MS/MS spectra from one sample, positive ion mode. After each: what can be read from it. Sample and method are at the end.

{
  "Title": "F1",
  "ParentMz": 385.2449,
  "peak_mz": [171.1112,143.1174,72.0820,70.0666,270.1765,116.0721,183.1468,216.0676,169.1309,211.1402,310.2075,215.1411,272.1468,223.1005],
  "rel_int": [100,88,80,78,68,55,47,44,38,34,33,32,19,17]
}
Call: Ion formula probably C18H33N4O5+. This spectrum alone may not be enough to confirm it. Retention time: 5.5 min.

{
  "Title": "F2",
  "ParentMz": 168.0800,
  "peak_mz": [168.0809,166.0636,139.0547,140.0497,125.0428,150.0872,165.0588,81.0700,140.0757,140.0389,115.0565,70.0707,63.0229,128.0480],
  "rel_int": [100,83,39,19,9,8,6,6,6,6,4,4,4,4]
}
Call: Ion formula probably C12H10N+. Another ion of the same compound would help confirm this. Retention time: 5.5 min.

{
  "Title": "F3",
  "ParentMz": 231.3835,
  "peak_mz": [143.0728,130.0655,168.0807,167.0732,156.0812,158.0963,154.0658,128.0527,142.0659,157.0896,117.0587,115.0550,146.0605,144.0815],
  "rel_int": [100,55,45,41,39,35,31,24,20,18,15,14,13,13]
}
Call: No formula scored well. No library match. Retention time: 5.5 min.

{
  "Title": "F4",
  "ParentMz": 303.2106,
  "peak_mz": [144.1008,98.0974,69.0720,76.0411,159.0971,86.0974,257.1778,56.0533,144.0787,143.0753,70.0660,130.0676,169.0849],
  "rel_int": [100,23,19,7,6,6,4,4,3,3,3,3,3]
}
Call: Small ions: 98.0974 C6H12N+, 86.0974 C5H12N+. No formula scored well. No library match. Retention time: 5.5 min.

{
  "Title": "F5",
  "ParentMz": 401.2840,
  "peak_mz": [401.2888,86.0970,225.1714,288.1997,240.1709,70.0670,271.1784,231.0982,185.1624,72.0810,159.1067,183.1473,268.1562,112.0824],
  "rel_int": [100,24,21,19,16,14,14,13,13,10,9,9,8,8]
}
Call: Small ions: 86.0970 C5H12N+, 72.0810 C4H10N+. No formula scored well. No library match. Retention time: 5.5 min.

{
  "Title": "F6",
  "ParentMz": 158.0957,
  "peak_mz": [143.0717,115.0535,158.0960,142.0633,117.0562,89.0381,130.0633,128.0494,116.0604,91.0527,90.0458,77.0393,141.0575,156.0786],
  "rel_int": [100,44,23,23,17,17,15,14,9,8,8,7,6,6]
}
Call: Composition C11H12N+; not identified further. May be an in-source fragment. Retention time: 5.5 min.

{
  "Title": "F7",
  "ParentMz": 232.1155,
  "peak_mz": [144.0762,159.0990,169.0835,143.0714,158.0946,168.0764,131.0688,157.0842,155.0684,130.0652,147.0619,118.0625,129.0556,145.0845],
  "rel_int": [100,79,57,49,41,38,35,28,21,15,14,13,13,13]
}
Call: Ion formula probably C13H15N2O2+. What was isolated is the M+1 isotope of that ion. Retention time: 5.5 min.

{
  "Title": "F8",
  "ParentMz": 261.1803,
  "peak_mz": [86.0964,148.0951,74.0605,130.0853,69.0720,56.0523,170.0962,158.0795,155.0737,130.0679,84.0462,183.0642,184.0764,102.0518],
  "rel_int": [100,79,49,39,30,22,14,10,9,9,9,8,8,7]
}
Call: Small ions: 86.0964 C5H12N+, 74.0605 C3H8NO+. No formula scored well. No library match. Retention time: 5.5 min.

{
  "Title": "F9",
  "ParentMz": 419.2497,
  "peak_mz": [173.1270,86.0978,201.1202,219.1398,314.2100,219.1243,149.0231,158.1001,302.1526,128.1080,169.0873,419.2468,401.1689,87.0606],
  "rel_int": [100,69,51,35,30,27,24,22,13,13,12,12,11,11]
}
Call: Small ions: 128.1080 C7H14NO+. No formula scored well. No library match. Retention time: 5.5 min.

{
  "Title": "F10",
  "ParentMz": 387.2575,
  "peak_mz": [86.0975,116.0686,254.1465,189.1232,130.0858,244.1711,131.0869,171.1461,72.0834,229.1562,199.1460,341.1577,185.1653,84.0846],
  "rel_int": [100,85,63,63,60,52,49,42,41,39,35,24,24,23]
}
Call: Ion C18H35N4O5+, likely [M+H]+ of C18H34N4O5; structure open. This scan alone may not settle the call. Estimated probability 0.79. Retention time: 5.5 min.
Fragment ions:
- m/z 86.0975 C5H12N+
- m/z 130.0858 C6H12NO2+
- m/z 131.0869 C10H11+
- m/z 185.1653 C10H21N2O+
- m/z 189.1232 C8H17N2O3+
- m/z 229.1562 C11H21N2O3+
- m/z 244.1711 C16H22NO+

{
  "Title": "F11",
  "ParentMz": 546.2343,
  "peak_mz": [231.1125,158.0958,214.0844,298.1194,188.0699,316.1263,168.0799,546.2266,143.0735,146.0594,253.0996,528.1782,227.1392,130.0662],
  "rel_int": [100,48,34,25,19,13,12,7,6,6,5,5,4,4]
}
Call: Ion C29H32N5O6+, likely [M+H]+ of C29H31N5O6; structure open. Class: Carboxylic acids and derivatives. Estimated probability 0.89. Retention time: 5.5 min.
Fragment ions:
- m/z 130.0662 C9H8N+
- m/z 146.0594 C9H8NO+
- m/z 158.0958 C11H12N+
- m/z 168.0799 C12H10N+
- m/z 188.0699 C11H10NO2+
- m/z 227.1392 C11H19N2O3+
- m/z 231.1125 C13H15N2O2+
- m/z 298.1194 C16H16N3O3+
- m/z 316.1263 C11H18N5O6+

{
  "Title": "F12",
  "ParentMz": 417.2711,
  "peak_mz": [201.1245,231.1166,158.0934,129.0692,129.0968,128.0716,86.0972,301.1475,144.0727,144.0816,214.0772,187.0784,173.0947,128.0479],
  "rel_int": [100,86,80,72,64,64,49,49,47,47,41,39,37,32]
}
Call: Ion formula probably C19H37N4O6+. Another ion of the same compound would help confirm this. Estimated probability 0.77. Retention time: 5.6 min.
Fragment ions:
- m/z 86.0972 C5H12N+
- m/z 128.0716 C6H10NO2+
- m/z 129.0692 C10H9+
- m/z 144.0816 C10H10N+
- m/z 158.0934 C6H12N3O2+
- m/z 173.0947 C10H11N3+•
- m/z 201.1245 C9H17N2O3+
- m/z 214.0772 C17H10+•

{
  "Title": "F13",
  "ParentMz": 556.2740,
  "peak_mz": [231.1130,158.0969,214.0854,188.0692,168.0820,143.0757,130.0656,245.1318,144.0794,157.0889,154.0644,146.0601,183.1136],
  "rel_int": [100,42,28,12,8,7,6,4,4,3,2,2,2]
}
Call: Small ions: 158.0969 C11H12N+, 130.0656 C9H8N+. No formula scored well. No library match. Retention time: 5.6 min.

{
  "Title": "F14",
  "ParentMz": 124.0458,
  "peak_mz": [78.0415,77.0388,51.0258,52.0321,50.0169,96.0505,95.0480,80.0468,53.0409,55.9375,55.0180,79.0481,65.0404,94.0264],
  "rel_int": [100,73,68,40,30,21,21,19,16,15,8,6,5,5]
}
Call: Losses from the precursor: CO to 96.0505, CH2O2 to 78.0415. No formula scored well. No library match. Retention time: 5.6 min.

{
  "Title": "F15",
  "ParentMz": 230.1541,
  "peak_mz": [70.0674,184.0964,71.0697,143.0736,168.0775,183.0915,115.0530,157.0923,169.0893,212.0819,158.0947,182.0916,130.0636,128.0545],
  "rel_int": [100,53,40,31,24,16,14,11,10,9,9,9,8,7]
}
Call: Ion formula probably C15H20NO+. Some main peaks are unassigned, so the spectrum may be mixed. Retention time: 5.6 min.

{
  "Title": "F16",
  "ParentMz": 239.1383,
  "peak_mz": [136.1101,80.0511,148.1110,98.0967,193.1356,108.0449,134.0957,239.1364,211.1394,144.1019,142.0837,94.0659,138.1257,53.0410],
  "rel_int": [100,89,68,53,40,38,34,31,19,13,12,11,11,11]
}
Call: Ion formula probably C12H19N2O3+. This spectrum alone may not be enough to confirm it. Retention time: 5.6 min.

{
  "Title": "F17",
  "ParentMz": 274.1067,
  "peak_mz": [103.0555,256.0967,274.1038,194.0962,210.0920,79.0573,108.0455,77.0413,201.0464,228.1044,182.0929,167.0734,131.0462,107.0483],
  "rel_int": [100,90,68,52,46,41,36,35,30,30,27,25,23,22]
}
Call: Losses from the precursor: H2O to 256.0967, CH2O2 + H2O to 210.0920. Ranked ion formulas (unconfirmed): C15H16NO4+ 0.96. The first would be C15H15NO4 as [M+H]+. If C15H16NO4+: main product ions: 256.0967 C15H14NO3+, 210.0920 C14H12NO+, 194.0962 C14H12N+, 108.0455 C6H6NO+, 107.0483 C7H7O+, 103.0555 C8H7+. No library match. Retention time: 5.6 min.

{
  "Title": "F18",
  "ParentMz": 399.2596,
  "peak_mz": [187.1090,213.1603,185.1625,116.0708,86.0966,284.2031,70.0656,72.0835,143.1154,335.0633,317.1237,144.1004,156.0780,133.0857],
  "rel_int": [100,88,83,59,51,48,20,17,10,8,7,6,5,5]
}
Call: Ion C19H35N4O5+, likely [M+H]+ of C19H34N4O5; structure open. Class: Polypeptides. Estimated probability 0.97. Retention time: 5.6 min.
Possible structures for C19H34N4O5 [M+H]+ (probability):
- CCC(C)C(N)C(=O)NC(C(=O)NC(C)C(=O)N1CCCC1C(=O)O)C(C)C (in silico) (0.06)
- CC(C)CC(N)C(=O)NC(C(=O)NC(C)C(=O)N1CCCC1C(=O)O)C(C)C (in silico) (0.06)
- not listed (0.88)
Fragment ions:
- m/z 70.0656 C4H8N+
- m/z 86.0966 C5H12N+
- m/z 116.0708 C5H10NO2+
- m/z 187.1090 C8H15N2O3+
- m/z 213.1603 C11H21N2O2+

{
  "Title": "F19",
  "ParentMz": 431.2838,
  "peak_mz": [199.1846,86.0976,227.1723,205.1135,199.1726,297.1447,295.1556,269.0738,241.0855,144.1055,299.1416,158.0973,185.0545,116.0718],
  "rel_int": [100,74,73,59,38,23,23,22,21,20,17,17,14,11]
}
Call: Small ions: 158.0973 C11H12N+, 116.0718 C5H10NO2+, 86.0976 C5H12N+. No formula scored well. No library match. Retention time: 5.6 min.

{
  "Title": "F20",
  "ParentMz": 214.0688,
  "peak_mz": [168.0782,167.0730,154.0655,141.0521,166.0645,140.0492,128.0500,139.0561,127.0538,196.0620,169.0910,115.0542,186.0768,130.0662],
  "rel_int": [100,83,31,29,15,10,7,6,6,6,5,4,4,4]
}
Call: Composition C12H9N2O2+; not identified further. What was isolated is the M+1 isotope of that ion. Retention time: 5.6 min.

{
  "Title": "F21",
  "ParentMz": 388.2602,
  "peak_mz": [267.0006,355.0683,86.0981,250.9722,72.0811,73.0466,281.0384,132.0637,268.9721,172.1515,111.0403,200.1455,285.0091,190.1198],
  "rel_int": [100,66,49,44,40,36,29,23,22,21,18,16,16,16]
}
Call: Small ions: 72.0811 C4H10N+. No formula scored well. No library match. Retention time: 5.6 min.

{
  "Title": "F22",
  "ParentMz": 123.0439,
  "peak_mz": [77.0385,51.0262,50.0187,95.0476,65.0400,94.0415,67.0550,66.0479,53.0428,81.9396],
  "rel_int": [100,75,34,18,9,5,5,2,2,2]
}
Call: Composition C7H7O2+; not identified further. Retention time: 5.6 min.

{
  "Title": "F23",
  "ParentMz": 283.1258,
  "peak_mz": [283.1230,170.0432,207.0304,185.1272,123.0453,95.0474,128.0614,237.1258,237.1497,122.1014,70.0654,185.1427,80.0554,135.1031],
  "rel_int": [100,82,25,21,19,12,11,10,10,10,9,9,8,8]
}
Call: Small ions: 70.0654 C4H8N+. No formula scored well. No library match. Retention time: 5.6 min.

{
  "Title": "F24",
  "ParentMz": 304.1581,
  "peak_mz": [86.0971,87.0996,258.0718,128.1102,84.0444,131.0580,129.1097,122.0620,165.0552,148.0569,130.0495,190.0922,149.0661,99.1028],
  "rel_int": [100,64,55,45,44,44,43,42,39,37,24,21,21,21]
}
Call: Small ions: 130.0495 C5H8NO3+, 86.0971 C5H12N+, 84.0444 C4H6NO+. No formula scored well. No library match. Retention time: 5.6 min.

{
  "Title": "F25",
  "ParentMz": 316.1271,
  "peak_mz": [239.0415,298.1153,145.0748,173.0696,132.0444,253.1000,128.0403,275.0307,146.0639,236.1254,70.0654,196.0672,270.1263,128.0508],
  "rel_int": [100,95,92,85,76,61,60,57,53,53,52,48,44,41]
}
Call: Composition C16H18N3O4+; not identified further. This scan alone may not settle the call. Retention time: 5.6 min.

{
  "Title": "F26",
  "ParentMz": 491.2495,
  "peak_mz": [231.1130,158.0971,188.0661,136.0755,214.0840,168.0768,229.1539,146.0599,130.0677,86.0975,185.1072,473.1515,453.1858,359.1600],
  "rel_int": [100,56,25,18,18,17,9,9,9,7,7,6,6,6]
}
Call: Small ions: 158.0971 C11H12N+, 86.0975 C5H12N+. No formula scored well. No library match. Retention time: 5.6 min.

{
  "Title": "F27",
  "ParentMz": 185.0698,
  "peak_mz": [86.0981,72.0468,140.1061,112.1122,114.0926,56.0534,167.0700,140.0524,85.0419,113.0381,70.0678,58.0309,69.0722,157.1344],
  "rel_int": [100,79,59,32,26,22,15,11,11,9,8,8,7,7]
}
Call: Small ions: 113.0381 C9H5+. No formula scored well. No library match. Retention time: 5.6 min.

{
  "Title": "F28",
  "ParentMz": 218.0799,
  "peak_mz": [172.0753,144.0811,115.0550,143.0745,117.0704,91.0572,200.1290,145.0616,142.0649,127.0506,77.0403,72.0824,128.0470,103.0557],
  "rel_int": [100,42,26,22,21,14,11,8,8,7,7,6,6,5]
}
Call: Losses from the precursor: CH2O2 to 172.0753, C2H2O3 to 144.0811. Ranked ion formulas (unconfirmed): C12H12NO3+ 0.97. The first would be C12H11NO3 as [M+H]+. If C12H12NO3+: peaks explained: 172.0753 C11H10NO+, 144.0811 C10H10N+, 142.0649 C10H8N+, 117.0704 C9H9+, 115.0550 C9H7+. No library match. Retention time: 5.6 min.

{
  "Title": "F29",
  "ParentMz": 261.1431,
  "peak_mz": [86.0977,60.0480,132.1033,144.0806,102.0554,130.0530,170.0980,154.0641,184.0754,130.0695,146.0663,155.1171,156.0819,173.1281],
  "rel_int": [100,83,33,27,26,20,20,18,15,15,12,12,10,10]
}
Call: Ion C11H21N2O5+, likely [M+H]+ of C11H20N2O5; structure open. Retention time: 5.6 min.

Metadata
Source given for the study: vinegar
Acquired on: Agilent 5977B,  TripleTOF5600
Material: commercial vinegar
Title: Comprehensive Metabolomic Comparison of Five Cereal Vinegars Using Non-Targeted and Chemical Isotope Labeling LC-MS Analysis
